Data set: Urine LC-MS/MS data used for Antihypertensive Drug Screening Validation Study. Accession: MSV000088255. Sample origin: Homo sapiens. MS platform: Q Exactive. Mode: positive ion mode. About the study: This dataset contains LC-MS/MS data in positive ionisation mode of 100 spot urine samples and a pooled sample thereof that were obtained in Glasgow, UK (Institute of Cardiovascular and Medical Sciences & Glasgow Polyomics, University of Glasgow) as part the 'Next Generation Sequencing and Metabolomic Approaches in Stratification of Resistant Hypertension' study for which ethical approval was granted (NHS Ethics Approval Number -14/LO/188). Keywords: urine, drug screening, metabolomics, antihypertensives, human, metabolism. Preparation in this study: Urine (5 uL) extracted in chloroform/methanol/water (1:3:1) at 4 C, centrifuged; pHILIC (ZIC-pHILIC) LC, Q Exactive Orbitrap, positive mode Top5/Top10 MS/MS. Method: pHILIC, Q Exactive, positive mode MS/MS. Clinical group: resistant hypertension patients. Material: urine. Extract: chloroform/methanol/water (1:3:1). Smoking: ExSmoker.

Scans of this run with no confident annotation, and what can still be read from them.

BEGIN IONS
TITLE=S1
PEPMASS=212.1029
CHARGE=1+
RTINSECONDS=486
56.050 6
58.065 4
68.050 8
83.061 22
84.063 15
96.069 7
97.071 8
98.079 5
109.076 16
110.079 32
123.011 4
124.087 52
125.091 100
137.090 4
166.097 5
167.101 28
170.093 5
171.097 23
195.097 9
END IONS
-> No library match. No formula scored well. Low-mass fragments fit 170.093 C7H12N3O2+, 124.087 C6H10N3+, 109.076 C6H9N2+, 83.061 C4H7N2+, 68.050 C4H6N+, 56.050 C3H6N+.

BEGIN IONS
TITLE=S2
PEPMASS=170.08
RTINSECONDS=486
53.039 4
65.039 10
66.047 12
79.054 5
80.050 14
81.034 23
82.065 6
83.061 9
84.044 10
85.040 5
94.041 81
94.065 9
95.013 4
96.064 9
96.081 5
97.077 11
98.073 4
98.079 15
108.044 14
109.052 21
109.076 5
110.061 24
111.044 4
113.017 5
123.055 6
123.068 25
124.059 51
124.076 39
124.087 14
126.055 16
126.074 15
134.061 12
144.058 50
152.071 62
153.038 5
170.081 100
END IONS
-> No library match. No formula scored well. Low-mass fragments fit 152.071 C8H10NO2+, 126.055 C6H8NO2+, 124.087 C6H10N3+, 124.076 C7H10NO+, 111.044 C6H7O2+, 109.076 C6H9N2+, 108.044 C6H6NO+, 96.081 C6H10N+, 95.013 C5H3O2+, 94.065 C6H8N+, 84.044 C4H6NO+, 82.065 C5H8N+, 81.034 C5H5O+, 80.050 C5H6N+, 79.054 C6H7+, 65.039 C5H5+, 53.039 C4H5+.

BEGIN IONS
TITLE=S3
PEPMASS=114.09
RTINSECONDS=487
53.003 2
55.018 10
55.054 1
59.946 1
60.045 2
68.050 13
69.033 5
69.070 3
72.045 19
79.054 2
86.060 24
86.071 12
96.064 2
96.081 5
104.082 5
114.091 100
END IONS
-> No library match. No formula scored well. Low-mass fragments fit 96.081 C6H10N+, 86.071 C3H8N3+, 86.060 C4H8NO+, 72.045 C3H6NO+, 69.070 C5H9+, 69.033 C4H5O+, 68.050 C4H6N+, 60.045 C2H6NO+, 55.054 C4H7+, 55.018 C3H3O+.

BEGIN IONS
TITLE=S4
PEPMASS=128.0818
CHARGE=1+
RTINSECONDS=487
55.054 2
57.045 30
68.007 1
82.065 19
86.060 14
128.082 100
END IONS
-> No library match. No formula scored well. Low-mass fragments fit 86.060 C4H8NO+, 82.065 C5H8N+, 55.054 C4H7+.

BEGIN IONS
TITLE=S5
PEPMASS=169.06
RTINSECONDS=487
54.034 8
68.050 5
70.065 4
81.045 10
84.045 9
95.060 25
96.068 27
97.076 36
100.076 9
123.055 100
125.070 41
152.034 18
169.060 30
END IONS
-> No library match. No formula scored well. Low-mass fragments fit 100.076 C5H10NO+, 97.076 C5H9N2+, 95.060 C5H7N2+, 84.045 C4H6NO+, 81.045 C4H5N2+, 68.050 C4H6N+, 54.034 C3H4N+.

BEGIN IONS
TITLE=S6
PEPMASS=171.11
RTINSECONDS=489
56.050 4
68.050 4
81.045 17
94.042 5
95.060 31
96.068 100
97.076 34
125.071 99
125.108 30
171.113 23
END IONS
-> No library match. No formula scored well. Low-mass fragments fit 125.071 C6H9N2O+, 97.076 C5H9N2+, 95.060 C5H7N2+.

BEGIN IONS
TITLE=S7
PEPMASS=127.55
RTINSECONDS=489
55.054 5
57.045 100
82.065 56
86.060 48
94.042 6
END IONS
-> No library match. No formula scored well.

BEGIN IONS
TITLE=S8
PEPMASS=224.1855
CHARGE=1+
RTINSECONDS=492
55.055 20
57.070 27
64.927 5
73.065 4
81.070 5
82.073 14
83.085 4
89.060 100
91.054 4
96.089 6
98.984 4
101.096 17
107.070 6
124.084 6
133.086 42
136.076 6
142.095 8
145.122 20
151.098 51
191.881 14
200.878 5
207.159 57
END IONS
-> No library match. No formula scored well. Low-mass fragments fit 151.098 C7H11N4+, 107.070 C4H11O3+.

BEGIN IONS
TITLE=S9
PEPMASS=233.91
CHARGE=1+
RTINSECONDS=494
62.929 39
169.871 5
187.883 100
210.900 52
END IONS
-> Likely inorganic or metal-containing ion. Confidence 0.80.

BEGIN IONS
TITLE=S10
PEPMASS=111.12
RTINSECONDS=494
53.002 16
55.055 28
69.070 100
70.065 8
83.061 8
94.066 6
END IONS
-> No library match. No formula scored well.

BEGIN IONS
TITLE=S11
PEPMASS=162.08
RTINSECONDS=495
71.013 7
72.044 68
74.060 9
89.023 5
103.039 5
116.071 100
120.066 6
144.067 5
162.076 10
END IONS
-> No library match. No formula scored well.

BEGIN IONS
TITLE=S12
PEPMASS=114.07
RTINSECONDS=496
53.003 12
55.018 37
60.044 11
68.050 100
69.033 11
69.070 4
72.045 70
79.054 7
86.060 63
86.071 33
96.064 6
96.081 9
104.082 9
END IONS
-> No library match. No formula scored well.

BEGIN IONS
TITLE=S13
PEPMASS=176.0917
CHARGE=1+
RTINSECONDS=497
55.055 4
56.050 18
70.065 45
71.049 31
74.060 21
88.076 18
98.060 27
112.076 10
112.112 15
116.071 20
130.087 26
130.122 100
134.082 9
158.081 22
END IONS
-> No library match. No formula scored well. Low-mass fragments fit 158.081 C7H12NO3+, 134.082 C5H12NO3+, 116.071 C5H10NO2+, 112.076 C6H10NO+, 98.060 C5H8NO+, 88.076 C4H10NO+, 74.060 C3H8NO+, 71.049 C4H7O+, 70.065 C4H8N+, 56.050 C3H6N+.

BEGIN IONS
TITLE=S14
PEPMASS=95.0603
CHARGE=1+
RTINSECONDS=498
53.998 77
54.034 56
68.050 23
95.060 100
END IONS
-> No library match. No formula scored well. Low-mass fragments fit 68.050 C4H6N+, 54.034 C3H4N+.

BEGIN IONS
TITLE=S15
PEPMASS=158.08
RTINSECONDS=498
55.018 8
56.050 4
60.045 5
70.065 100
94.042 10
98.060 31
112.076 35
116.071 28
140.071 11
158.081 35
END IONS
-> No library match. No formula scored well. Low-mass fragments fit 116.071 C5H10NO2+, 112.076 C6H10NO+, 98.060 C5H8NO+, 70.065 C4H8N+, 55.018 C3H3O+.
